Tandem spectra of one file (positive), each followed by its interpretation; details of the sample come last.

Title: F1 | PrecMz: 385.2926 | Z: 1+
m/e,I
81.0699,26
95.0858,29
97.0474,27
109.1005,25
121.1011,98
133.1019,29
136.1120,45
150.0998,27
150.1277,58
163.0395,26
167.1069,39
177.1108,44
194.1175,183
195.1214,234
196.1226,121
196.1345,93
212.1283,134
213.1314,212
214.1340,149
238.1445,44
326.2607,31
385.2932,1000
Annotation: Ion formula C20H42NaO5+; adduct and structure open. This ion alone may not settle the call. RT 332 s.

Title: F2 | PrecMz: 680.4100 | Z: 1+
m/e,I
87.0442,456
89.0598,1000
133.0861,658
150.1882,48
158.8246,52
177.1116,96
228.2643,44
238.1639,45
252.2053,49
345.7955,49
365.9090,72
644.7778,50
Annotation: C29H62NO16+; most likely C29H58O16 as [M+NH4]+. No structure assigned. RT 170 s.
Peak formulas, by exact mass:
  m/z 238.1639 C10H24NO5+
  m/z 177.1116 C8H17O4+
  m/z 133.0861 C6H13O3+
  m/z 89.0598 C4H9O2+
  m/z 87.0442 C4H7O2+
Ranked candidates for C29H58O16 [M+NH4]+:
  O=C(O)CCOCCOCCOCCOCCOCCOCCOCCOCCOCCOCCOCCOCCOCCO (21%)
  COC(=O)COCCOCCOCCOCCOCCOCCOCCOCCOCCOCCOCCOCCOCCO (11%)
  O=COCCOCCOCCOCCOCCOCCOCCOCCOCCOCCOCCOCCOCCOCCO (in silico) (4%)
  something else (64%)

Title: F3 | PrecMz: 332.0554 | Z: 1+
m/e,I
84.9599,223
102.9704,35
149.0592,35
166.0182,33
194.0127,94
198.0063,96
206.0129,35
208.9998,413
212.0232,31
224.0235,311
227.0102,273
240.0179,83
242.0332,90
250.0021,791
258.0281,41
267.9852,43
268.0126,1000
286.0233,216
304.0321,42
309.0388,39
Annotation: Reads as metal adduct ion. RT 128 s.

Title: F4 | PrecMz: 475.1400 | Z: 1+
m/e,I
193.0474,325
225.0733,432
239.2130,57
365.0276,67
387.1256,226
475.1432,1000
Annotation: Tentative composition C18H28NaO13+. This scan alone may not settle the call. RT 122 s.
Peak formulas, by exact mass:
  m/z 475.1432 C18H28NaO13+ (precursor)
  m/z 387.1256 C15H24NaO10+ (loss of C3H4O3)
  m/z 225.0733 C9H14NaO5+
  m/z 193.0474 C8H10NaO4+

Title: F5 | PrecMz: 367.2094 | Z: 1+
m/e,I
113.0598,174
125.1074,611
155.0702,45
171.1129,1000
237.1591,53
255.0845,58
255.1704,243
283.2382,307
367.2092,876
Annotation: Fragments with one fitting formula: 171.1129 C8H15N2O2+, 125.1074 C7H13N2+, 113.0598 C6H9O2+. RT 320 s.

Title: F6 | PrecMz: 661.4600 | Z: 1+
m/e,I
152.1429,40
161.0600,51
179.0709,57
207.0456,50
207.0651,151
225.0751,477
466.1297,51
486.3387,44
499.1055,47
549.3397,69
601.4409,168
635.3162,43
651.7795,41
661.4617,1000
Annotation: Mass differences fit C2H4O2 to 601.4409. Fragments with one fitting formula: 152.1429 C10H18N+. RT 402 s.

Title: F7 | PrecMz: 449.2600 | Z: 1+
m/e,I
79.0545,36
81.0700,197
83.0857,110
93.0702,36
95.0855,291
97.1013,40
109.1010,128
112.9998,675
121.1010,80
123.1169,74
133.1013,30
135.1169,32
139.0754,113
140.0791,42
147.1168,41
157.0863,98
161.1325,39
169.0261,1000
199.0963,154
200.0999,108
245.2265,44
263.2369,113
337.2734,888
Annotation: Fragments with one fitting formula: 157.0863 C8H13O3+, 123.1169 C9H15+, 121.1010 C9H13+, 109.1010 C8H13+, 95.0855 C7H11+, 83.0857 C6H11+, 81.0700 C6H9+. RT 320 s.

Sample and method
Source: Zea mays
Acquired on: Q-Exactive
Study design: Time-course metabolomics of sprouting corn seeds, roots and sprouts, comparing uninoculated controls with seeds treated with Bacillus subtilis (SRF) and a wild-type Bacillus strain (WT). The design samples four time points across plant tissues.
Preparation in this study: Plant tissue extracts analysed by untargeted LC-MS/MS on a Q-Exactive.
This injection: time: time point T4; treatment: uninoculated control; material: root
Study: Corn Time Laps II
Accession: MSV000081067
